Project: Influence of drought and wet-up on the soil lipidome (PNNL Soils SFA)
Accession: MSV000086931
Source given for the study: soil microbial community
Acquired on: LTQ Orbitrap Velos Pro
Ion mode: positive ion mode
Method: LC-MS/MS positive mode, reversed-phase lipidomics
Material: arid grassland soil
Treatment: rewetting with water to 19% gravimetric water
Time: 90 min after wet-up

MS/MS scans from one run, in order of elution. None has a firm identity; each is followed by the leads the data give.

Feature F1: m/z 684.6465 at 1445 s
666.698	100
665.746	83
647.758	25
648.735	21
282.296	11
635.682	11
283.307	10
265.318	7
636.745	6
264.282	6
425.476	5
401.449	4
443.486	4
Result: Best ion formula, uncertain: C42H86NO5+. This scan alone may not settle the call. Much of the strong signal is not assigned to this ion.

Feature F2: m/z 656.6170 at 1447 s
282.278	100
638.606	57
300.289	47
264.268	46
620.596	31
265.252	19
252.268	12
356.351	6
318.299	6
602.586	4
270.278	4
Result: A weak lead: Cer 40:0;O4, C40H81NO5, [M+H]+. (p = 0.55).
Fragment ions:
- 252.268 C17H34N+
- 264.268 C18H34N+
- 265.252 C18H33O+
- 270.278 C17H36NO+
- 282.278 C18H36NO+
- 300.289 C18H38NO2+
- 318.299 C18H40NO3+
- 356.351 C22H46NO2+
- 602.586 C40H76NO2+ (3 H2O lost)
- 620.596 C40H78NO3+ (2 H2O lost)
- 638.606 C40H80NO4+ (H2O lost)

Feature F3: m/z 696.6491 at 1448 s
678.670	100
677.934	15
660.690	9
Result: Best ion formula, uncertain: C43H86NO5+. Much of the strong signal is not assigned to this ion.

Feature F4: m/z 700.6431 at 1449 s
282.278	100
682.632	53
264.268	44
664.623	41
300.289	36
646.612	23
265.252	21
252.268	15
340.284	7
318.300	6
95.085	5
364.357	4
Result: Ion C42H86NO6+, likely [M+H]+ of C42H85NO6; structure open. Likely class: Sphingolipids. (p = 0.99).
Fragment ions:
- 95.085 C7H11+
- 252.268 C17H34N+
- 264.268 C18H34N+
- 265.252 C18H33O+
- 282.278 C18H36NO+
- 300.289 C18H38NO2+
- 318.300 C18H40NO3+
- 340.284 C20H38NO3+
- 364.357 C24H46NO+
- 646.612 C42H80NO3+ (3 H2O lost)
- 664.623 C42H82NO4+ (2 H2O lost)
- 682.632 C42H84NO5+ (H2O lost)

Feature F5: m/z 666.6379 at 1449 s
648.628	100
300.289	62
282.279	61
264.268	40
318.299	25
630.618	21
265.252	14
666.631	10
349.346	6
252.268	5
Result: A weak lead: Cer 42:1;O3, C42H83NO4, [M+H]+. (p = 0.58).
Fragment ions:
- 252.268 C17H34N+
- 264.268 C18H34N+
- 265.252 C18H33O+
- 282.279 C18H36NO+
- 300.289 C18H38NO2+
- 318.299 C18H40NO3+
- 349.346 C24H45O+
- 630.618 C42H80NO2+ (2 H2O lost)
- 648.628 C42H82NO3+ (H2O lost)
- 666.631 precursor

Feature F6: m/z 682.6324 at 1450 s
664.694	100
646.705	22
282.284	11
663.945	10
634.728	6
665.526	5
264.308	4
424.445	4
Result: Best ion formula, uncertain: C42H84NO5+. Much of the strong signal is not assigned to this ion.

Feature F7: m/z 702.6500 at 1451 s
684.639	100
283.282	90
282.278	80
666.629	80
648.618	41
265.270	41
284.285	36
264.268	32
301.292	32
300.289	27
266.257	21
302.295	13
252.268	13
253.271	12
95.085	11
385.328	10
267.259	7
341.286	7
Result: Best ion formula, uncertain: C42H86NO6+. The selected precursor is its M+2 isotope peak.

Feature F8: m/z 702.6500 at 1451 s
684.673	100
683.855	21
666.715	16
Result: The ion is C42H86NO6+. The selected precursor is its M+2 isotope peak.

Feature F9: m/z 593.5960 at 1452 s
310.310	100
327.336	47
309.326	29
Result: Likely CCCCCCCCCCCCCCCCCC(=O)NCCNC(=O)CCCCCCCCCCCCCCCCC or a close isomer (C38H76N2O2, [M+H]+). Likely class: Fatty Acyls. (p = 0.75).
Fragment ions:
- 309.326 C20H41N2+
- 310.310 C20H40NO+
- 327.336 C20H43N2O+
Chance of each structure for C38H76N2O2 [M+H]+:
- CCCCCCCCCCCCCCCCCC(=O)NCCNC(=O)CCCCCCCCCCCCCCCCC (0.75)
- not listed (0.25)

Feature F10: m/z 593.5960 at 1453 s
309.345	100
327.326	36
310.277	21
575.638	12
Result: The ion is C38H77N2O2+. This scan alone may not settle the call. Much of the strong signal is not assigned to this ion.

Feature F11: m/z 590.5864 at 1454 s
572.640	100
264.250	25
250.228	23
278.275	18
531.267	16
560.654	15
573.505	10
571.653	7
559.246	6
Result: The ion is C39H76NO2+. This scan alone may not settle the call. Much of the strong signal is not assigned to this ion.

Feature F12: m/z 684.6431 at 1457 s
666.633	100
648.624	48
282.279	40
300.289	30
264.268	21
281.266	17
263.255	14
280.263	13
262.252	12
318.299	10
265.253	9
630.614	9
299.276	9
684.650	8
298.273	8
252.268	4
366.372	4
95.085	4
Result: Mass differences fit H2O to 666.633, 2 H2O to 648.624. No formula scored well. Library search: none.

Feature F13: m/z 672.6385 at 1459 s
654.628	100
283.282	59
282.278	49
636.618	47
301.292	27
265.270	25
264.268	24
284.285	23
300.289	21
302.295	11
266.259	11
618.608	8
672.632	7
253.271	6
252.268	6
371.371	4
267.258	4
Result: Best ion formula, uncertain: C41H84NO5+. The selected precursor is its M+2 isotope peak.

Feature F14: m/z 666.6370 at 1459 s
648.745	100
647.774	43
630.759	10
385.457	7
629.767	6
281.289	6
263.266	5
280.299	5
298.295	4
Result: The ion is C42H84NO4+. This scan alone may not settle the call.

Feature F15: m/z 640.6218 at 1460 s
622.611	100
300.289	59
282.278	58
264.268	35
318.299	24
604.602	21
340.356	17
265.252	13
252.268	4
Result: Probably Cer 40:0;O3, C40H81NO4, as [M+H]+. (p = 0.77).
Fragment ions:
- 252.268 C17H34N+
- 264.268 C18H34N+
- 265.252 C18H33O+
- 282.278 C18H36NO+
- 300.289 C18H38NO2+
- 318.299 C18H40NO3+
- 340.356 C22H46NO+
- 604.602 C40H78NO2+ (2 H2O lost)
- 622.611 C40H80NO3+ (H2O lost)

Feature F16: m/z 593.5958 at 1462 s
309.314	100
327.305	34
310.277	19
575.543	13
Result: Best ion formula, uncertain: C38H77N2O2+. (p = 0.50).
Fragment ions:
- 309.314 C21H41O+
Chance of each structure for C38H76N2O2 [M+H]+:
- CCCCCCCCCCCCCCCCCC(=O)NCCNC(=O)CCCCCCCCCCCCCCCCC (0.30)
- not listed (0.70)

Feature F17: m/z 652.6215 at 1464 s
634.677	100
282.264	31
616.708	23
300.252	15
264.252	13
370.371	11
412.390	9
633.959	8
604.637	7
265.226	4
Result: Best ion formula, uncertain: C41H82NO4+. This scan alone may not settle the call. Much of the strong signal is not assigned to this ion.

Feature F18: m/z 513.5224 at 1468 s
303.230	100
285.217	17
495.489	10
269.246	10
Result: The ion is C33H69O3+. This scan alone may not settle the call. Much of the strong signal is not assigned to this ion.

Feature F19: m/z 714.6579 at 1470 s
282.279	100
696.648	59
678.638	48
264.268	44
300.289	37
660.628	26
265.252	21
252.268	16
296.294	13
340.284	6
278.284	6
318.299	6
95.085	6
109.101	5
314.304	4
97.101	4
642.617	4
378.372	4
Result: A weak lead: Cer 43:0;O5, C43H87NO6, [M+H]+. (p = 0.59).
Fragment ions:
- 95.085 C7H11+
- 97.101 C7H13+
- 109.101 C8H13+
- 252.268 C17H34N+
- 264.268 C18H34N+
- 265.252 C18H33O+
- 278.284 C19H36N+
- 282.279 C18H36NO+
- 296.294 C19H38NO+
- 300.289 C18H38NO2+
- 314.304 C19H40NO2+
- 318.299 C18H40NO3+
- 340.284 C20H38NO3+
- 378.372 C25H48NO+
- 642.617 C43H80NO2+ (H8O4 lost)
- 660.628 C43H82NO3+ (3 H2O lost)
- 678.638 C43H84NO4+ (2 H2O lost)
- 696.648 C43H86NO5+ (H2O lost)

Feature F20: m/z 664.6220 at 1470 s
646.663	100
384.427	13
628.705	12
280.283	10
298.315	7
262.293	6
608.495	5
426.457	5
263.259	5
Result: The ion is C42H82NO4+. This scan alone may not settle the call. Much of the strong signal is not assigned to this ion.

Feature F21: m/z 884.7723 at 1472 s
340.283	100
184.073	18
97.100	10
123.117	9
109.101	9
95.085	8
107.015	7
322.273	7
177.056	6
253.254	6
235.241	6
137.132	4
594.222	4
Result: By mass alone: 123.117 C9H15+, 109.101 C8H13+, 97.100 C7H13+, 95.085 C7H11+. No formula scored well. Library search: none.

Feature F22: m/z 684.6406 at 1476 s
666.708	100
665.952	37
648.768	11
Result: Likely inorganic or metal-containing ion. (p = 0.65)

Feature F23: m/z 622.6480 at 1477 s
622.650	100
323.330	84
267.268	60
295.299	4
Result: Best ion formula, uncertain: C41H84NO2+. (p = 0.86).
Fragment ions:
- 267.268 C18H35O+
- 295.299 C20H39O+
- 323.330 C22H43O+
- 622.650 precursor

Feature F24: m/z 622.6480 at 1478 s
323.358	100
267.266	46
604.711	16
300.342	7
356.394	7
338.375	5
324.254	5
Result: Best ion formula, uncertain: C41H84NO2+. This scan alone may not settle the call.

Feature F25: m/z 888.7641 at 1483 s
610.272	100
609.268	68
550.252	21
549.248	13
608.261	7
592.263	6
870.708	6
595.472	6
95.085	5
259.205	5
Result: Best ion formula, uncertain: C55H102NO7+. Much of the strong signal is not assigned to this ion.
